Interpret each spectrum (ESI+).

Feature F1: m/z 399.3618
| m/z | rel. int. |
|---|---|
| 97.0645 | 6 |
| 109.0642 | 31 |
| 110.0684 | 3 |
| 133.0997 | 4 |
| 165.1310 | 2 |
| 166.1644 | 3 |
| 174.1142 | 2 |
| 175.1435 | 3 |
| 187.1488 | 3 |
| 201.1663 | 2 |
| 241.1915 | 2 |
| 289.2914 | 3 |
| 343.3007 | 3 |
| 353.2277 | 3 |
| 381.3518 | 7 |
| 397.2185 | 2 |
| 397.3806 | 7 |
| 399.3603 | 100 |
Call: Best ion formula, uncertain: C28H47O+. Class: Steroids and steroid derivatives. Elutes at 576 s.
Ranked candidates for C28H46O [M+H]+: CCC(C)CCCC(C)C1CCC2C3CCC4=CC(=O)CCC4(C)C3CCC12C (19%); CC(C)CCCC(C)C1CCC2C3C(C)CC4=CC(=O)CCC4(C)C3CCC12C (14%); Dihydrotachysterol, CC1CCC(O)CC1=CC=C1CCCC2(C)C1CCC2C(C)C=CC(C)C(C)C (6%); campest-4-en-3-one, CC(C)C(C)CCC(C)C1CCC2C3CCC4=CC(=O)CCC4(C)C3CCC12C (4%); CCC(CCCC(C)C)C1CCC2C3CCC4=CC(=O)CCC4(C)C3CCC12C (4%); not listed (53%)
Assigned peaks: 97.0645: C6H9O+; 109.0642: C7H9O+; 381.3518: C28H45+ (H2O lost); 399.3603: C28H47O+ precursor

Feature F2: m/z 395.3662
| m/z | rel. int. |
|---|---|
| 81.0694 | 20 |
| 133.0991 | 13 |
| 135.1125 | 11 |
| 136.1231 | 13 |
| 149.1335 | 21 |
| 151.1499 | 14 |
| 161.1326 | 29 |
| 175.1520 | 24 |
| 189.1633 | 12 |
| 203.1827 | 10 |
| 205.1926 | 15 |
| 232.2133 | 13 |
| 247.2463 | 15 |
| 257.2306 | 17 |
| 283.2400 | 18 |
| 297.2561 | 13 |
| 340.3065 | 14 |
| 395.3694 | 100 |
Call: Small ions: 161.1326 C12H17+, 135.1125 C5H15N2O2+, 81.0694 C6H9+. No formula scored well. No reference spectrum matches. Elutes at 579 s.

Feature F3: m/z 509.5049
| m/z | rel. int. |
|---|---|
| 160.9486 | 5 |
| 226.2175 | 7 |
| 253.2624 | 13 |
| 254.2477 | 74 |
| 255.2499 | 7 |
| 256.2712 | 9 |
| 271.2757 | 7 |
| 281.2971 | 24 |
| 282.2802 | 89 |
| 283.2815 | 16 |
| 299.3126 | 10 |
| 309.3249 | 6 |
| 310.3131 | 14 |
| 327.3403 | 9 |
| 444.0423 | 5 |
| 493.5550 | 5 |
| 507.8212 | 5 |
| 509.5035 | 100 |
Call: Best ion formula, uncertain: C32H65N2O2+. A better scan would help confirm this. Elutes at 581 s.

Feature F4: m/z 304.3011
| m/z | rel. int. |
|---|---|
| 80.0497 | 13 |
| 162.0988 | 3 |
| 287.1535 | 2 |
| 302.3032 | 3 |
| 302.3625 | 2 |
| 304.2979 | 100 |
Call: Composition C21H38N+; not identified further. Class: Benzene and substituted derivatives. A better scan would help confirm this. Elutes at 583 s.
Assigned peaks: 80.0497: C5H6N+; 304.2979: C21H38N+ precursor

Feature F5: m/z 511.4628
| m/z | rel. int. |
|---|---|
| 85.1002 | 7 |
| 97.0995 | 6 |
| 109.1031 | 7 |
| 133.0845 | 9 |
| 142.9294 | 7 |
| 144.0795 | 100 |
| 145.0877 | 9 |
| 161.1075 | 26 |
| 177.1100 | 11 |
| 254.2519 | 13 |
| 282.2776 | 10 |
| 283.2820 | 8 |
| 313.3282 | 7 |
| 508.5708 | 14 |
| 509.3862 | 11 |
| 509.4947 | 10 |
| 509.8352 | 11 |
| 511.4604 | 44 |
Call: [M+H]+ of C34H58N2O; probably tryptamine-C24:0, CCCCCCCCCCCCCCCCCCCCCCCC(=O)NCCc1c[nH]c2ccccc12 or a near isomer. Class: Indoles and derivatives. Elutes at 585 s.
Ranked candidates for C34H58N2O [M+H]+: tryptamine-C24:0, CCCCCCCCCCCCCCCCCCCCCCCC(=O)NCCc1c[nH]c2ccccc12 (82%); N-(2-indol-1-ylethyl)tetracosanamide, CCCCCCCCCCCCCCCCCCCCCCCC(=O)NCCn1ccc2ccccc21 (8%); not listed (10%)
Assigned peaks: 85.1002: C6H13+; 144.0795: C10H10N+; 161.1075: C10H13N2+; 282.2776: C18H36NO+; 511.4604: C34H59N2O+ precursor

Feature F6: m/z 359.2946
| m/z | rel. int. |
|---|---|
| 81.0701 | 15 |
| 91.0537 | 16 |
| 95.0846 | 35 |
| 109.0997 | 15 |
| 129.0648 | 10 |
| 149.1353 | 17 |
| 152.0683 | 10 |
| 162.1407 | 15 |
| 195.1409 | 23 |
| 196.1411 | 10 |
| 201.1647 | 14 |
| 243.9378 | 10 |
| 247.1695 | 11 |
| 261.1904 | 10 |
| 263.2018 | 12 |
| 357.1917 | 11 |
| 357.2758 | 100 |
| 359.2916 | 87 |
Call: Best ion formula, uncertain: C24H39O2+. Elutes at 586 s.

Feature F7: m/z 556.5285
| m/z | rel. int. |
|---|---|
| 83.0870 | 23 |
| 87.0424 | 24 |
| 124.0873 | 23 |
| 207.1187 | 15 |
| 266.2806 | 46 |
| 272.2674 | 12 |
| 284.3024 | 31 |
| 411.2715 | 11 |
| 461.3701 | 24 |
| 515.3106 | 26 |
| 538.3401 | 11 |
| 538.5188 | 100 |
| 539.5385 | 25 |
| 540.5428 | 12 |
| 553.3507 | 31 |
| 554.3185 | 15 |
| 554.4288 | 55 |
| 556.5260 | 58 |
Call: Best ion formula, uncertain: C34H70NO4+. Much of the strong signal is not assigned to this ion. Elutes at 587 s.

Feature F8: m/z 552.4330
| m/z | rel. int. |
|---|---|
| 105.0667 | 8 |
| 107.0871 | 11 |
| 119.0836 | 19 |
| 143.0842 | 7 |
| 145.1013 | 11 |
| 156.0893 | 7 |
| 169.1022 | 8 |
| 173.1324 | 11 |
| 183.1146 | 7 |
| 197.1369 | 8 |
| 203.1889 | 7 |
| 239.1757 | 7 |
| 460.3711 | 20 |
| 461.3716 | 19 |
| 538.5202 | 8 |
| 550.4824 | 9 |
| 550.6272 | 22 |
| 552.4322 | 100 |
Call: Small ions: 173.1324 C13H17+, 145.1013 C11H13+. No formula scored well. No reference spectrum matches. Elutes at 588 s.

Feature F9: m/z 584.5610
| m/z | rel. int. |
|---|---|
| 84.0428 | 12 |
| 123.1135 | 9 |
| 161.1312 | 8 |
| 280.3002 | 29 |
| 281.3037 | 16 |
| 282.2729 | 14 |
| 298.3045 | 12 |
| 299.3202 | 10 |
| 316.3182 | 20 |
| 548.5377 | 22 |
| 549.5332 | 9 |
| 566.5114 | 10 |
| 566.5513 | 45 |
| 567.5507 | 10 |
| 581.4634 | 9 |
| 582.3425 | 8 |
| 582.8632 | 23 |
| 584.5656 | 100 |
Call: Neutral losses: 2 H2O to 548.5377. Small ions: 161.1312 C12H17+. No formula scored well. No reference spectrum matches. Elutes at 590 s.

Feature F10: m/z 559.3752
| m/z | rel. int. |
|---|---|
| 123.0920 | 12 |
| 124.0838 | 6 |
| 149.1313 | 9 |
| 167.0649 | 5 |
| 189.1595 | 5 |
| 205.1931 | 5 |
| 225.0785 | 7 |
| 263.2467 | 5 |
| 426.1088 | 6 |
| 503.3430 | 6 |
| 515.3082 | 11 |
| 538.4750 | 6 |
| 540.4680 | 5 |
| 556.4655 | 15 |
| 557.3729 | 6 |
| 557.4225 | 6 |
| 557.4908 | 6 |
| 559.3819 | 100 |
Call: Small ions: 149.1313 C11H17+. No formula scored well. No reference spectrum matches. Elutes at 591 s.

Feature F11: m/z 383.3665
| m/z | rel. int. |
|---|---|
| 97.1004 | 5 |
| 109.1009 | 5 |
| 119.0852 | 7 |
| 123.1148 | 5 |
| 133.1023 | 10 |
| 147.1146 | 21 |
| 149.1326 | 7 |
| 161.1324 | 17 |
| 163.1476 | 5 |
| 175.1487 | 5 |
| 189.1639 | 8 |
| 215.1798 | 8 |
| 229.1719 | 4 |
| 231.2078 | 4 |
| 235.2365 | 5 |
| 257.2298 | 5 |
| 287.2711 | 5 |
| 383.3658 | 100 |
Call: Best ion formula, uncertain: C28H47+. Elutes at 594 s.

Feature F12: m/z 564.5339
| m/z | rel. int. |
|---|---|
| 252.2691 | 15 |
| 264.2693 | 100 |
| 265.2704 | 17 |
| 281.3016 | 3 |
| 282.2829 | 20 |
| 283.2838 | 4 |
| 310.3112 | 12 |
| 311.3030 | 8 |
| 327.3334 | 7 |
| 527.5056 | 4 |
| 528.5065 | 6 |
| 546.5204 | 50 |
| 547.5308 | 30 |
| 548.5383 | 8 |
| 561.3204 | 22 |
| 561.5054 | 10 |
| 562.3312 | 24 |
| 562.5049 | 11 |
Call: Composition C36H70NO3+; not identified further. A better scan would help confirm this. Elutes at 594 s.

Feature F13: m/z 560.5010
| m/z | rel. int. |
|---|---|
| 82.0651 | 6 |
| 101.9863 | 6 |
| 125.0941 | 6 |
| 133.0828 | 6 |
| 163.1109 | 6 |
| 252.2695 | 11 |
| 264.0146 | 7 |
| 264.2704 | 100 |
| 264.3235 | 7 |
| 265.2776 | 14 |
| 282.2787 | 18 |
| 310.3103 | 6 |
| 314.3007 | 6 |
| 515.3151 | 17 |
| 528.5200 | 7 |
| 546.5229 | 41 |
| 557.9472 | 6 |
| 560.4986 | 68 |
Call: Composition C34H67NNaO3+; not identified further. This ion alone may not settle the call. Elutes at 595 s.

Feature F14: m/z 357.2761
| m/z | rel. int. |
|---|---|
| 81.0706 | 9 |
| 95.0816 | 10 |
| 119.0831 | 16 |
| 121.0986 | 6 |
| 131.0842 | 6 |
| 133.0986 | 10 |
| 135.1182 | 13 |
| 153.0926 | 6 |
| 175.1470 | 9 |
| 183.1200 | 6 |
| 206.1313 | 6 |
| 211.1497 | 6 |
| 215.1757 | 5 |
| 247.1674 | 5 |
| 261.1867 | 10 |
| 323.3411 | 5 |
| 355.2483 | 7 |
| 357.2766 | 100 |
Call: Best ion formula, uncertain: C22H38NaO2+. Elutes at 595 s.

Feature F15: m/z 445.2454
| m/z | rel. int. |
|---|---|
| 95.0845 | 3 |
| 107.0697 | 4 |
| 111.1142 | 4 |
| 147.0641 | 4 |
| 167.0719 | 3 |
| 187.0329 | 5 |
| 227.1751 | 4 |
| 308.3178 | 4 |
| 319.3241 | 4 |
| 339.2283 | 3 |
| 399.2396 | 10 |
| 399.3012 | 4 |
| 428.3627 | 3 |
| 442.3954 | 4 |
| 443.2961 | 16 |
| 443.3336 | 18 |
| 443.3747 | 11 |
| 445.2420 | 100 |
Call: Neutral losses: CH2O2 to 399.2396. Small ions: 107.0697 C4H11O3+, 95.0845 C7H11+. No formula scored well. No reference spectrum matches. Elutes at 596 s.

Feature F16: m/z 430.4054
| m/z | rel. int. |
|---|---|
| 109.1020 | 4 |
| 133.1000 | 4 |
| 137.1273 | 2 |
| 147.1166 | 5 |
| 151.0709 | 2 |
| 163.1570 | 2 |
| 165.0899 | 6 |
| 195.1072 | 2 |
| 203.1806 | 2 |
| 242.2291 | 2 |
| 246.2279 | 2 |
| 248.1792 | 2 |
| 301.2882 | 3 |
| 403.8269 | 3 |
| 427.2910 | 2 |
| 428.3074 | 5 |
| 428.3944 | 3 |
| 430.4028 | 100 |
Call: Best ion formula, uncertain: C29H52NO+. A better scan would help confirm this. Elutes at 598 s.

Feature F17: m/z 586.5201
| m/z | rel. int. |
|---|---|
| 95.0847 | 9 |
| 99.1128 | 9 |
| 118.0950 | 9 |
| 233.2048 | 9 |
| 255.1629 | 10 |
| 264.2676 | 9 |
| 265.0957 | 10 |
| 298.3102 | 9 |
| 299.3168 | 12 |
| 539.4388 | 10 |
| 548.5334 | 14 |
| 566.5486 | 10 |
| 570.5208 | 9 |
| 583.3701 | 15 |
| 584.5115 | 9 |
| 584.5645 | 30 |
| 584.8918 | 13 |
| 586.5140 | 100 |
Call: Best ion formula, uncertain: C38H68NO3+. A better scan would help confirm this. Elutes at 600 s.

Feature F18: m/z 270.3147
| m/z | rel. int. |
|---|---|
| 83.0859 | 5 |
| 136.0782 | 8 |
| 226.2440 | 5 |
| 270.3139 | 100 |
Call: Best ion formula, uncertain: C18H40N+. Elutes at 603 s.

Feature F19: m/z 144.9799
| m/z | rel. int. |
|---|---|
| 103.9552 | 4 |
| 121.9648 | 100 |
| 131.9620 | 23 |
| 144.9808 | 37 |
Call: Reads as inorganic or metal-containing ion. Elutes at 608 s.

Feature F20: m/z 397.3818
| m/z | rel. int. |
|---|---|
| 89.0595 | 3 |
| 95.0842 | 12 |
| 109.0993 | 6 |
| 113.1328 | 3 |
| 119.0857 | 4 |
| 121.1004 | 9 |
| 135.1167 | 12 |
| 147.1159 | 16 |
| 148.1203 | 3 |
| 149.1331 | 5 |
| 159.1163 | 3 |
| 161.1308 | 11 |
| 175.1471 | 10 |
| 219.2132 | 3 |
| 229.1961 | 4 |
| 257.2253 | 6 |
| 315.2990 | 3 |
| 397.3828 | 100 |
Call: Best ion formula, uncertain: C29H49+. Elutes at 612 s.

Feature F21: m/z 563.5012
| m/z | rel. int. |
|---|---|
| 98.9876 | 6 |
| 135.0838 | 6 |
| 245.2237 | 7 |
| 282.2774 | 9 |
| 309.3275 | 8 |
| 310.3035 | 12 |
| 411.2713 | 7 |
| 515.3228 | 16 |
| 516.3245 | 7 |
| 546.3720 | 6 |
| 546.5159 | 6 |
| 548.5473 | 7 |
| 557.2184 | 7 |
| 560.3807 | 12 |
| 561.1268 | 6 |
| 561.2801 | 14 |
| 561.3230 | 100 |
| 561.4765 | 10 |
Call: Composition C36H67O4+; not identified further. A better scan would help confirm this. Much of the strong signal is not assigned to this ion. Elutes at 618 s.

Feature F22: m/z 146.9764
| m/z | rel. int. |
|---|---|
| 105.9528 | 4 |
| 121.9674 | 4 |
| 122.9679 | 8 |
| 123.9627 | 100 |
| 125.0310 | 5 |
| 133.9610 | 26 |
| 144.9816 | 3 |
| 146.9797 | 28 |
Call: Reads as inorganic or metal-containing ion. Elutes at 619 s.

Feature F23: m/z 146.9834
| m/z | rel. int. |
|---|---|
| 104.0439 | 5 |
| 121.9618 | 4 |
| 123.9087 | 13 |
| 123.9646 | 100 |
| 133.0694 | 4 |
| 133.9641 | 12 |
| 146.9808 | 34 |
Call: Reads as inorganic or metal-containing ion. A better scan would help confirm this. Elutes at 620 s.

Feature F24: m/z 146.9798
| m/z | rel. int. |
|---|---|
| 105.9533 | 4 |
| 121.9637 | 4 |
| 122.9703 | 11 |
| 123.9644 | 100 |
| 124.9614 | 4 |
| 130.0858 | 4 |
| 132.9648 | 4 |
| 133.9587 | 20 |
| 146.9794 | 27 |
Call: Reads as inorganic or metal-containing ion. Elutes at 621 s.

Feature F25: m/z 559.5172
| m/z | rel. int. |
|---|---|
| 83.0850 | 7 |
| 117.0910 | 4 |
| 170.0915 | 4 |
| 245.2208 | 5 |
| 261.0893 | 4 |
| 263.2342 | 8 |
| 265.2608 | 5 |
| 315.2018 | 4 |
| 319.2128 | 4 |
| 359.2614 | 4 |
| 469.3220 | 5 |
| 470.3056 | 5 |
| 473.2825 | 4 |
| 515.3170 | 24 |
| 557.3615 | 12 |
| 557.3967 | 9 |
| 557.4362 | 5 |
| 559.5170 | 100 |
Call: Best ion formula, uncertain: C34H68N2NaO2+. This ion alone may not settle the call. Elutes at 624 s.

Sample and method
Organism or sample type: Homo sapiens
Acquired on: maXis impact HD
Method: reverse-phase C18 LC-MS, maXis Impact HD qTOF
Extract: 90% ethanol-water
Material: stool (fecal swab)
Title: American Gut Phase 1 - Metabolomics
Repository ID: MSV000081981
